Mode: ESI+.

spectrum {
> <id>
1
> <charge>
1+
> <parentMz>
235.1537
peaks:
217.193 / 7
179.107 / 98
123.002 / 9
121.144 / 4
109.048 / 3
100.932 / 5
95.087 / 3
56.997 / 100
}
Likely formula C11H22O5 ([M+H]+, ion C11H23O5+). This scan alone may not settle the call. It comes off at 3485 s.
Fragment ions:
- 56.997 C2HO2+

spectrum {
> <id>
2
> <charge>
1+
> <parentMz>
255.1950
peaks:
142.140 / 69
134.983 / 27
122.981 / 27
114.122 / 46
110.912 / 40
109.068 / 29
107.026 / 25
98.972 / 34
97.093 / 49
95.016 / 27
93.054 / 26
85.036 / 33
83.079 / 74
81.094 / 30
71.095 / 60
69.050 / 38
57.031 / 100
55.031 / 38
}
Unknown. It comes off at 3486 s.

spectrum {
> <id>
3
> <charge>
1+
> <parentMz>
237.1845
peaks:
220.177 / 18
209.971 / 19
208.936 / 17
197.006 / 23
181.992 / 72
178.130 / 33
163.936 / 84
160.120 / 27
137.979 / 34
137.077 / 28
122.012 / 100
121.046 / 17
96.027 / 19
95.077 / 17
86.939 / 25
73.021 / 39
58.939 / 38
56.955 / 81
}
Best ion formula, uncertain: C15H25O2+. This scan alone may not settle the call. Some main peaks are unassigned, so the spectrum may be mixed. It comes off at 3486 s.

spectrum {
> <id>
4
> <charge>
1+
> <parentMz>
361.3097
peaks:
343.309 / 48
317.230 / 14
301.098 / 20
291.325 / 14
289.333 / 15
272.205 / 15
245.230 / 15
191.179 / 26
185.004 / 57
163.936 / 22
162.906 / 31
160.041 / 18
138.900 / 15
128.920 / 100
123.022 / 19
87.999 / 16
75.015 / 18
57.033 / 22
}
No confident match or formula. It comes off at 3486 s.

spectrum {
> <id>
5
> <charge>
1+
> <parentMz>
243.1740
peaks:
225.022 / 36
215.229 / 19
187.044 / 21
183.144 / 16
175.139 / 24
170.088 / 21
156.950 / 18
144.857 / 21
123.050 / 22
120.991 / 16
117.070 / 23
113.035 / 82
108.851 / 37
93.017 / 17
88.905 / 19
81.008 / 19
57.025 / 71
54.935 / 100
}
No annotation. It comes off at 3486 s.

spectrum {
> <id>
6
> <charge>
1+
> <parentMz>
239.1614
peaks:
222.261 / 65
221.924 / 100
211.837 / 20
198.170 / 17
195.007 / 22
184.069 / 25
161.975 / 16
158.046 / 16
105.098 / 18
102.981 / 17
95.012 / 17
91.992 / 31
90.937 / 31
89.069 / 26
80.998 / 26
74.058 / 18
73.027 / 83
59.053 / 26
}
No annotation. It comes off at 3486 s.

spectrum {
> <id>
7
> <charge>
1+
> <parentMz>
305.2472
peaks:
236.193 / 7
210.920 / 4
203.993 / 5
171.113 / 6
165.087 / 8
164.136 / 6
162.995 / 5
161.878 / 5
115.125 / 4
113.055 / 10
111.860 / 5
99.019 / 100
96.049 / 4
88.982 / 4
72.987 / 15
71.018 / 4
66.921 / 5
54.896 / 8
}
The ion is C20H33O2+. This scan alone may not settle the call. Some main peaks are unassigned, so the spectrum may be mixed. It comes off at 3486 s.

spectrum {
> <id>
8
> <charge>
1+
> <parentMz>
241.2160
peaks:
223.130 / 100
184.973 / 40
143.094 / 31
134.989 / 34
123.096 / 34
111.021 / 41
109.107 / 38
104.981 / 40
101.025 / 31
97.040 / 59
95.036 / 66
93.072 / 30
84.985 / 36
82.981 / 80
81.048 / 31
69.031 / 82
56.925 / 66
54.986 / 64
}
Best ion formula, uncertain: C15H29O2+. Some main peaks are unassigned, so the spectrum may be mixed. It comes off at 3487 s.

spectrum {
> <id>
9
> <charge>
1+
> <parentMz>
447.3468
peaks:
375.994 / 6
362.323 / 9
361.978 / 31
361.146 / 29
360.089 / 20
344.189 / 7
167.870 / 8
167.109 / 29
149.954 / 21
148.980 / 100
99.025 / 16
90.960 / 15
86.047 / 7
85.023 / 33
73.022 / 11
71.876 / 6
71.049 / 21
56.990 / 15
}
Best ion formula, uncertain: C28H47O4+. Some main peaks are unassigned, so the spectrum may be mixed. It comes off at 3488 s.

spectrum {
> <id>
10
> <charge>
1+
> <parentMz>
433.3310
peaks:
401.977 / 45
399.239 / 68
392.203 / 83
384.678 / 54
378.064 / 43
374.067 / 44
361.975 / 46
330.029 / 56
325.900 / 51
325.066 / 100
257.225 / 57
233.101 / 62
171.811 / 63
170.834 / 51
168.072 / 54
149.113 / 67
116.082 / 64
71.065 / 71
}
Best ion formula, uncertain: C27H45O4+. Some main peaks are unassigned, so the spectrum may be mixed. It comes off at 3489 s.

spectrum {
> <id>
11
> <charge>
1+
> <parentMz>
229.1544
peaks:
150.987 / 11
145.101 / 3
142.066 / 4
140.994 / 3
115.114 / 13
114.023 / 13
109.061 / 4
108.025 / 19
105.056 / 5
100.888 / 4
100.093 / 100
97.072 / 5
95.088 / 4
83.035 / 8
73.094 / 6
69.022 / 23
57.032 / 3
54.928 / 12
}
Best ion formula, uncertain: C11H21N2O3+. This scan alone may not settle the call. Some main peaks are unassigned, so the spectrum may be mixed. It comes off at 3489 s.

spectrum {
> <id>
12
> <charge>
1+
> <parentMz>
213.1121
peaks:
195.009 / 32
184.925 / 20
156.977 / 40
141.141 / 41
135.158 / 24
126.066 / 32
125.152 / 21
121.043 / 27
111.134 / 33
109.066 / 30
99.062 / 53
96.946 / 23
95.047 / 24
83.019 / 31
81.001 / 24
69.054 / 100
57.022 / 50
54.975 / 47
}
Best ion formula, uncertain: C11H17O4+. This spectrum alone may not be enough to confirm it. Some main peaks are unassigned, so the spectrum may be mixed. It comes off at 3489 s.

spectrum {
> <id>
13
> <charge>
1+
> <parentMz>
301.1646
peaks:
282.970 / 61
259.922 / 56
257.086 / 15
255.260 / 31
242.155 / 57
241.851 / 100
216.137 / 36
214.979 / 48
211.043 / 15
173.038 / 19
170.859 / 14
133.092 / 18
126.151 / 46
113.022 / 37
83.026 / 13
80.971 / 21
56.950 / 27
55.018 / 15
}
No annotation. It comes off at 3490 s.

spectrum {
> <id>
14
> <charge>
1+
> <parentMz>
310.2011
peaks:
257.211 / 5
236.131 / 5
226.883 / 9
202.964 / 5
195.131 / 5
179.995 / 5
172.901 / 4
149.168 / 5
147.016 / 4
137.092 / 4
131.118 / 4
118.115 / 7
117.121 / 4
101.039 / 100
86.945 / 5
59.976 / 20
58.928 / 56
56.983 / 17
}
Best ion formula, uncertain: C17H28NO4+. It comes off at 3491 s.
Fragment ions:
- 101.039 C8H5+

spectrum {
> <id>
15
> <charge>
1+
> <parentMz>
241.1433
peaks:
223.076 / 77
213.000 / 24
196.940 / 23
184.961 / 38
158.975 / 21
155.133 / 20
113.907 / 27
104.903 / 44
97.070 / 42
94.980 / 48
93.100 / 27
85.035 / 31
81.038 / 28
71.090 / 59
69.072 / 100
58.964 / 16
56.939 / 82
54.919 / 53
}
Unknown. It comes off at 3492 s.

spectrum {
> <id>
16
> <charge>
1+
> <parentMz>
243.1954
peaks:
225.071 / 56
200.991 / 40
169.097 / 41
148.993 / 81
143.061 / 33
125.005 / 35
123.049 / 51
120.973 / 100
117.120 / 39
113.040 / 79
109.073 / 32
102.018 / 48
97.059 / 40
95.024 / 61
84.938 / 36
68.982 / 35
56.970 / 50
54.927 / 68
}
Best ion formula, uncertain: C14H27O3+. This ion alone may not settle the call. Some main peaks are unassigned, so the spectrum may be mixed. It comes off at 3492 s.

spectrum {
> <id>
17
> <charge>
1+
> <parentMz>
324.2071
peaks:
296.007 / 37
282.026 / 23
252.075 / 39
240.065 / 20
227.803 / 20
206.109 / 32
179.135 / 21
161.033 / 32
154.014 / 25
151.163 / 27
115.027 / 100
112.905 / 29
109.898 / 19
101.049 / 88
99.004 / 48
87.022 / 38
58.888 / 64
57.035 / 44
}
Unassigned. It comes off at 3492 s.

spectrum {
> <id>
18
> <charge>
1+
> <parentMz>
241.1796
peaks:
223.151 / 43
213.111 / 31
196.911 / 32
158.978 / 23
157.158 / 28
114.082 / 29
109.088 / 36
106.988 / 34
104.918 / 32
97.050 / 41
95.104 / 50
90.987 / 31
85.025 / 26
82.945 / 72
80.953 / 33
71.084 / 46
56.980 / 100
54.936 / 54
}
Not annotated. It comes off at 3493 s.

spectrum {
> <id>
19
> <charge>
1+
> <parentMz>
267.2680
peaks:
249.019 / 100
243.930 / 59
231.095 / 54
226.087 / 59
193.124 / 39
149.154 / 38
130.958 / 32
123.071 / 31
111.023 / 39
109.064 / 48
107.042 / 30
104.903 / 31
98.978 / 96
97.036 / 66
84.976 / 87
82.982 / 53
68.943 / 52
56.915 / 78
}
Unknown. It comes off at 3493 s.

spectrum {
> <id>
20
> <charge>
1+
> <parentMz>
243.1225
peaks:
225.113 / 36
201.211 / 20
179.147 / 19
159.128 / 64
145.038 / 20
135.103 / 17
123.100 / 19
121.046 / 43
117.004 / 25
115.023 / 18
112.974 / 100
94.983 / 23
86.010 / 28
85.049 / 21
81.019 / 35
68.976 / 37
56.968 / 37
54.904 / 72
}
Best ion formula, uncertain: C12H19O5+. This ion alone may not settle the call. Some main peaks are unassigned, so the spectrum may be mixed. It comes off at 3493 s.

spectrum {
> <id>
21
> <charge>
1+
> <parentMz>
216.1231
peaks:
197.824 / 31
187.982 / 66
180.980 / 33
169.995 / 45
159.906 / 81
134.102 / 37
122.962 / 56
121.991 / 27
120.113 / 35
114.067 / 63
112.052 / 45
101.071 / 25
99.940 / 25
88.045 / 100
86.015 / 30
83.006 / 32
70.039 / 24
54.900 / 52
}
Best ion formula, uncertain: C10H18NO4+. Some main peaks are unassigned, so the spectrum may be mixed. It comes off at 3493 s.

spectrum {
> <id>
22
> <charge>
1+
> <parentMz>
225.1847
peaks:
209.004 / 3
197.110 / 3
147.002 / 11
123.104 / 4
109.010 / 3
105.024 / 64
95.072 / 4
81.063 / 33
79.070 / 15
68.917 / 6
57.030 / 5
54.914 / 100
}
The ion is C14H25O2+. This scan alone may not settle the call. Some main peaks are unassigned, so the spectrum may be mixed. It comes off at 3494 s.

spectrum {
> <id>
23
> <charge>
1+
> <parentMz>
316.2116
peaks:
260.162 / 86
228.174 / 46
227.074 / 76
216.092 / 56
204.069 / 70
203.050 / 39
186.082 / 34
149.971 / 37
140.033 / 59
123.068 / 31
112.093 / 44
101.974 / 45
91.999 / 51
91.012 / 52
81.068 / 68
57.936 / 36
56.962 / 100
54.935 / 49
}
Best ion formula, uncertain: C16H30NO5+. Some main peaks are unassigned, so the spectrum may be mixed. It comes off at 3494 s.

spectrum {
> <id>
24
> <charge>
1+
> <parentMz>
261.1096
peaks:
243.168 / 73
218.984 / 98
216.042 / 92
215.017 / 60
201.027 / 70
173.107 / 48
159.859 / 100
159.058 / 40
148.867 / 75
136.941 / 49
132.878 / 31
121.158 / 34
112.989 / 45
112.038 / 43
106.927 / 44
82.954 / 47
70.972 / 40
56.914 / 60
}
No confident match or formula. It comes off at 3494 s.

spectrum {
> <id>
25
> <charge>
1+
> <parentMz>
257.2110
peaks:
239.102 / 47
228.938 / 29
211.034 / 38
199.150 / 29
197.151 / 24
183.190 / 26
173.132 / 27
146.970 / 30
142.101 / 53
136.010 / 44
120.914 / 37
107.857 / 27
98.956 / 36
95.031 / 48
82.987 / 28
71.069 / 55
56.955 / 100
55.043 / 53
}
Best ion formula, uncertain: C15H29O3+. Some main peaks are unassigned, so the spectrum may be mixed. It comes off at 3495 s.

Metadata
Organism: Homo sapiens
Acquired on: Orbitrap Eclipse
Sample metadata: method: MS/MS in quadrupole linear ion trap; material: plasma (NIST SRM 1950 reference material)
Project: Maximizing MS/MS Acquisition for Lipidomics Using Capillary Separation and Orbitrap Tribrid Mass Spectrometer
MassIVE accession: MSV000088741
